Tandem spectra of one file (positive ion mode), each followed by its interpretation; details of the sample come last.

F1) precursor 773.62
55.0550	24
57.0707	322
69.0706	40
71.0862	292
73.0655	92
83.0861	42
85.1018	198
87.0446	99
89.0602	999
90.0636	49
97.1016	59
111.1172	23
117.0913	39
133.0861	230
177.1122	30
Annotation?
Ion formula probably C40H86NO12+. The selected precursor is its M+1 isotope peak. (p = 0.68). tR 8.6 min.

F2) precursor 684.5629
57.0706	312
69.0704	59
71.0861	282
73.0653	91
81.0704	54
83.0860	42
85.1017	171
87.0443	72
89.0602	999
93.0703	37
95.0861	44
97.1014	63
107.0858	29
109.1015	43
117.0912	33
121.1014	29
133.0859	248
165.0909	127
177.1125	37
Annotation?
By mass alone: 133.0859 C6H13O3+, 97.1014 C7H13+, 89.0602 C4H9O2+, 87.0443 C4H7O2+, 85.1017 C6H13+, 81.0704 C6H9+, 73.0653 C4H9O+, 71.0861 C5H11+, 69.0704 C5H9+, 57.0706 C4H9+. tR 8.8 min.

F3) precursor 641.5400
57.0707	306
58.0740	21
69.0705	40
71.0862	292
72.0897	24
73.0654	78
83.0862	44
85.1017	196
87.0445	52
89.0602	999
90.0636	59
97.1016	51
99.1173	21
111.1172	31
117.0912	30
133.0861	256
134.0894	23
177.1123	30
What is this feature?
Tentatively CCCCCCCCCCCCCCCCCCOCCOCCOCCOCCOCCOCCOCCOCCO or a related isomer (C34H70O9, [M+NH4]+). The selected precursor is its M+1 isotope peak. (p = 0.52). tR 8.7 min.

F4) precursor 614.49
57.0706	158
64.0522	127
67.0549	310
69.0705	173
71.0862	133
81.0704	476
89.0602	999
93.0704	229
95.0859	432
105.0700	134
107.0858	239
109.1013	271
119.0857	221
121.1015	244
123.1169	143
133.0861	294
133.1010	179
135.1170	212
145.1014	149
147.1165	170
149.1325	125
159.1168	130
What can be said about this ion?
By mass alone: 159.1168 C12H15+, 149.1325 C11H17+, 147.1165 C11H15+, 145.1014 C11H13+, 135.1170 C10H15+, 133.1010 C10H13+, 133.0861 C6H13O3+, 123.1169 C9H15+, 119.0857 C9H11+, 109.1013 C8H13+, 107.0858 C8H11+, 105.0700 C8H9+, 95.0859 C7H11+, 93.0704 C7H9+, 89.0602 C4H9O2+, 81.0704 C6H9+, 71.0862 C5H11+, 69.0705 C5H9+, 67.0549 C5H7+, 57.0706 C4H9+. tR 8.7 min.

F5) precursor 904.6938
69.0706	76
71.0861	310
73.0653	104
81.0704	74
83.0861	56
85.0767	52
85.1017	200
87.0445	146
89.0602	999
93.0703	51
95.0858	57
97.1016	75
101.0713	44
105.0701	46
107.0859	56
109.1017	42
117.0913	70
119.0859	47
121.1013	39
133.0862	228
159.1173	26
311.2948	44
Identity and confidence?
By mass alone: 133.0862 C6H13O3+, 117.0913 C6H13O2+, 107.0859 C8H11+, 97.1016 C7H13+, 95.0858 C7H11+, 93.0703 C7H9+, 89.0602 C4H9O2+, 87.0445 C4H7O2+, 85.1017 C6H13+, 85.0767 C4H9N2+, 83.0861 C6H11+, 81.0704 C6H9+, 73.0653 C4H9O+, 71.0861 C5H11+, 69.0706 C5H9+. tR 8.9 min.

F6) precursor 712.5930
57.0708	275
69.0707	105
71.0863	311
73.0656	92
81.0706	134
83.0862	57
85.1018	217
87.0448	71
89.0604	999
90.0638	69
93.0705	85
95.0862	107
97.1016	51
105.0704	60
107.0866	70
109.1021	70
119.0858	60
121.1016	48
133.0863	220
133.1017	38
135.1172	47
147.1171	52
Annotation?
By mass alone: 147.1171 C11H15+, 133.0863 C6H13O3+, 119.0858 C9H11+, 105.0704 C8H9+, 97.1016 C7H13+, 95.0862 C7H11+, 93.0705 C7H9+, 89.0604 C4H9O2+, 87.0448 C4H7O2+, 85.1018 C6H13+, 83.0862 C6H11+, 81.0706 C6H9+, 73.0656 C4H9O+, 71.0863 C5H11+, 69.0707 C5H9+. tR 8.7 min.

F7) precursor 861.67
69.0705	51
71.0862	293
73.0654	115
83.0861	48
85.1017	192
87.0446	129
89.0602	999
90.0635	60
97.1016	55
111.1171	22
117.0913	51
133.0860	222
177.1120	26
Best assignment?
C44H94NO14+; most likely C44H90O14 as [M+NH4]+. No structure assigned. The selected precursor is its M+1 isotope peak. (p = 0.76). tR 8.6 min.

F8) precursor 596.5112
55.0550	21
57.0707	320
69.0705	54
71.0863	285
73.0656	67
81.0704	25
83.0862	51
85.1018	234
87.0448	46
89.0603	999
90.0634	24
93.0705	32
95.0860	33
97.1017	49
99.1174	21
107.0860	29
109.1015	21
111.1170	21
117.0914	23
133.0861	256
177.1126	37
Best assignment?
By mass alone: 133.0861 C6H13O3+, 89.0603 C4H9O2+, 85.1018 C6H13+, 83.0862 C6H11+, 73.0656 C4H9O+, 71.0863 C5H11+, 69.0705 C5H9+. tR 8.7 min.

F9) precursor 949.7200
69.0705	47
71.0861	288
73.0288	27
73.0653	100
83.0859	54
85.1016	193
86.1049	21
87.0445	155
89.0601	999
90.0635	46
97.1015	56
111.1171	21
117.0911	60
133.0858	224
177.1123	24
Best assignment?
C48H102NO16+; most likely C48H98O16 as [M+NH4]+. No structure assigned. The selected precursor is its M+1 isotope peak. (p = 0.80). tR 8.6 min.

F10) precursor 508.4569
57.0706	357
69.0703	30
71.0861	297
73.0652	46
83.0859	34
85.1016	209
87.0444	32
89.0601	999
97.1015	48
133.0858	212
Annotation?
By mass alone: 89.0601 C4H9O2+, 85.1016 C6H13+, 71.0861 C5H11+, 57.0706 C4H9+. tR 8.7 min.

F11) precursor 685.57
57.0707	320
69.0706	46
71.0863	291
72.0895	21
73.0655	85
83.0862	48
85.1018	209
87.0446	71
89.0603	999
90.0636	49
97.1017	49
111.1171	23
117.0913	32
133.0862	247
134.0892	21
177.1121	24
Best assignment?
By mass alone: 133.0862 C6H13O3+, 89.0603 C4H9O2+, 87.0446 C4H7O2+, 85.1018 C6H13+, 73.0655 C4H9O+, 71.0863 C5H11+. tR 8.6 min.

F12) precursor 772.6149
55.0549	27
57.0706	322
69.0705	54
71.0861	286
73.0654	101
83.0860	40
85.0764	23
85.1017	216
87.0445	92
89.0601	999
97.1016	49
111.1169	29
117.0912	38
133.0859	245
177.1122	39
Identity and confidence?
By mass alone: 89.0601 C4H9O2+, 87.0445 C4H7O2+, 85.1017 C6H13+, 73.0654 C4H9O+, 71.0861 C5H11+, 69.0705 C5H9+, 57.0706 C4H9+. tR 8.7 min.

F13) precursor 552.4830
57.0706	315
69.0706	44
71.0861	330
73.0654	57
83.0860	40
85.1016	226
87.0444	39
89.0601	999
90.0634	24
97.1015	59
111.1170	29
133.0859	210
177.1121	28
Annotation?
By mass alone: 133.0859 C6H13O3+, 97.1015 C7H13+, 89.0601 C4H9O2+, 85.1016 C6H13+, 73.0654 C4H9O+, 71.0861 C5H11+, 57.0706 C4H9+. tR 8.7 min.

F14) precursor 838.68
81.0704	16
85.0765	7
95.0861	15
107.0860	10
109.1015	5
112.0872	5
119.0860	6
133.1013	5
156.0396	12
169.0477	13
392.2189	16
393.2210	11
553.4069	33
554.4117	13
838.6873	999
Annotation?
Ion formula probably C50H93O9+. The selected precursor is its M+1 isotope peak. tR 8.9 min.

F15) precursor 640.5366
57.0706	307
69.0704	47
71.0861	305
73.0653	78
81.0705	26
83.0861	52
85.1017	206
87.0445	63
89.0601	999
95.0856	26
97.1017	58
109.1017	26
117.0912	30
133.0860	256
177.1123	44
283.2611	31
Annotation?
By mass alone: 133.0860 C6H13O3+, 97.1017 C7H13+, 89.0601 C4H9O2+, 87.0445 C4H7O2+, 85.1017 C6H13+, 83.0861 C6H11+, 73.0653 C4H9O+, 71.0861 C5H11+, 57.0706 C4H9+. tR 8.8 min.

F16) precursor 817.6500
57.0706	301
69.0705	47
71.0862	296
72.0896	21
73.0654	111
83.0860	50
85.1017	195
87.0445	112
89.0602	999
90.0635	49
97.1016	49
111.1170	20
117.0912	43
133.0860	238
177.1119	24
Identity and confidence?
By mass alone: 133.0860 C6H13O3+, 89.0602 C4H9O2+, 87.0445 C4H7O2+, 85.1017 C6H13+, 73.0654 C4H9O+, 71.0862 C5H11+, 57.0706 C4H9+. tR 8.6 min.

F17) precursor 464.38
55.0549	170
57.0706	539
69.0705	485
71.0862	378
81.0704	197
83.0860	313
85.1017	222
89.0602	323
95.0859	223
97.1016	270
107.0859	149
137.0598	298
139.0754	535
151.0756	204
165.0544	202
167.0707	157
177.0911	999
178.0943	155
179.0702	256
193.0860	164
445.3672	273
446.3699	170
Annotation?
By mass alone: 107.0859 C8H11+, 97.1016 C7H13+, 95.0859 C7H11+, 89.0602 C4H9O2+, 85.1017 C6H13+, 83.0860 C6H11+, 81.0704 C6H9+, 71.0862 C5H11+, 69.0705 C5H9+, 57.0706 C4H9+, 55.0549 C4H7+. tR 8.8 min.

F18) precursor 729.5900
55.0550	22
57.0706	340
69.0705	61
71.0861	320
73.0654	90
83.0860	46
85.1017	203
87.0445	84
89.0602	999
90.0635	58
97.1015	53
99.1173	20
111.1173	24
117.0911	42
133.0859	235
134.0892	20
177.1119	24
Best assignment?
Tentatively CCCCCCCCCCCCCCCCCCOCCOCCOCCOCCOCCOCCOCCOCCOCCOCCO or a related isomer (C38H78O11, [M+NH4]+). The selected precursor is its M+1 isotope peak. (p = 0.56). tR 8.6 min.

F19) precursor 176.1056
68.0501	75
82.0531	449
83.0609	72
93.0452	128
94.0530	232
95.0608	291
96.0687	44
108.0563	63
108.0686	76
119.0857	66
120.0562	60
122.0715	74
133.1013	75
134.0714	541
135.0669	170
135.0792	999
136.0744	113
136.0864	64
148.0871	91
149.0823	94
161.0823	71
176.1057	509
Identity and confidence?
By mass alone: 161.0823 C8H9N4+, 149.0823 C7H9N4+, 148.0871 C8H10N3+, 135.0669 C6H7N4+, 134.0714 C7H8N3+, 133.1013 C10H13+, 122.0715 C6H8N3+, 119.0857 C9H11+, 68.0501 C4H6N+. tR 8.8 min.

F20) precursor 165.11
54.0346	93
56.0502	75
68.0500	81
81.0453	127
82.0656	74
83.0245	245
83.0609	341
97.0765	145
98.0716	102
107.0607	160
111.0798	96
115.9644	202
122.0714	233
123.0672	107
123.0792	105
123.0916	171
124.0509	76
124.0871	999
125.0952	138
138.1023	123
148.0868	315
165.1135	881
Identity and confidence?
By mass alone: 98.0716 C4H8N3+, 97.0765 C5H9N2+, 83.0609 C4H7N2+, 82.0656 C5H8N+, 68.0500 C4H6N+, 56.0502 C3H6N+, 54.0346 C3H4N+. tR 8.8 min.

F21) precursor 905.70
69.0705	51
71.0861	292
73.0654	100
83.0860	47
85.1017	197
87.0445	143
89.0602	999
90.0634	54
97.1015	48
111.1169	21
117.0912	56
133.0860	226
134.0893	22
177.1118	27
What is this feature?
C46H98NO15+; most likely C46H94O15 as [M+NH4]+. No structure assigned. The selected precursor is its M+1 isotope peak. (p = 0.80). tR 8.6 min.

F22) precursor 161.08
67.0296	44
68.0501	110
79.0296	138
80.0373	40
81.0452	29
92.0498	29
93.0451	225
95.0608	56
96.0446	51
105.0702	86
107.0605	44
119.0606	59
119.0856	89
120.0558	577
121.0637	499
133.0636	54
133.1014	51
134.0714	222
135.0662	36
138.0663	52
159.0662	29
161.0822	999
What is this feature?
By mass alone: 107.0605 C6H7N2+, 96.0446 C5H6NO+, 95.0608 C5H7N2+, 93.0451 C5H5N2+, 92.0498 C6H6N+, 81.0452 C4H5N2+, 79.0296 C4H3N2+, 68.0501 C4H6N+, 67.0296 C3H3N2+. tR 8.8 min.

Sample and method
Source: Euphorbiaceae
Mass spectrometer: Q-Exactive Plus
Preparation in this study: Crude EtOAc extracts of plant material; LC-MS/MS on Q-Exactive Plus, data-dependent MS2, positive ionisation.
Sample metadata: method: Q-Exactive Plus, ddMS2, positive mode; extract: ethyl acetate; setting: New Caledonia; material: plant crude extract
Dataset: New Caledonian Euphorbiaceae part2
